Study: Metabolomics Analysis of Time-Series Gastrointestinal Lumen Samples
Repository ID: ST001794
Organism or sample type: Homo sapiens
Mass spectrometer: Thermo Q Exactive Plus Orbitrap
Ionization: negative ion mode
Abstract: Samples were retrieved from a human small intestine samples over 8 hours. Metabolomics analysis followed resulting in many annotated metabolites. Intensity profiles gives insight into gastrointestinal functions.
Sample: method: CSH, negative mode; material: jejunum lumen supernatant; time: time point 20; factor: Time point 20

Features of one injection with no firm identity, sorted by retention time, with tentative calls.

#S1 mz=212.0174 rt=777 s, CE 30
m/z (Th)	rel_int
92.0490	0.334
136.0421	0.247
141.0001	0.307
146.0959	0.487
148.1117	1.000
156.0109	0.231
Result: No annotation. The spectrum may be mixed.

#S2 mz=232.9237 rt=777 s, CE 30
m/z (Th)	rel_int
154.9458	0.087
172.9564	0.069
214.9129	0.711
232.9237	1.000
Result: Likely inorganic or metal-containing ion. (p = 0.80)

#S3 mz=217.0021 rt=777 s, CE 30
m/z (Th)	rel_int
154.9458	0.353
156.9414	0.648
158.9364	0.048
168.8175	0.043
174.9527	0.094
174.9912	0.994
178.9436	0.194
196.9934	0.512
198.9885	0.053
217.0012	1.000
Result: Neutral losses: HF to 196.9934, C2H2O to 174.9912.

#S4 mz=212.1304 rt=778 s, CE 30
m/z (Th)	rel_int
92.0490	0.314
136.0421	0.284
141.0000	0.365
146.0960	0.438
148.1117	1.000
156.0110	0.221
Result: Unassigned. The spectrum may be mixed.

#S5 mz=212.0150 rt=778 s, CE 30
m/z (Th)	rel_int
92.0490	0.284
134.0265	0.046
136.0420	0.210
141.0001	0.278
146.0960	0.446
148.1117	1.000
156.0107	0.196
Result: Unknown. The spectrum may be mixed.

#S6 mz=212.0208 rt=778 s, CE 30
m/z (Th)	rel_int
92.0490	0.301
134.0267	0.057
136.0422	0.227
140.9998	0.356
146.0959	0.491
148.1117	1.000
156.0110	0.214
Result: Unassigned. The spectrum may be mixed.

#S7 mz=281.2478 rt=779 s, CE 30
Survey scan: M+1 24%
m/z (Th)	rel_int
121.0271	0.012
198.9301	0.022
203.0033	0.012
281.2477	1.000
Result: Composition C18H33O2-; not identified further. This scan alone may not settle the call.

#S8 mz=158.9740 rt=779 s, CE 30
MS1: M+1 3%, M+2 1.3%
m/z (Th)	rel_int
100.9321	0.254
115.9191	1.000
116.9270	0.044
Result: Likely inorganic or metal-containing ion. (p = 0.80)
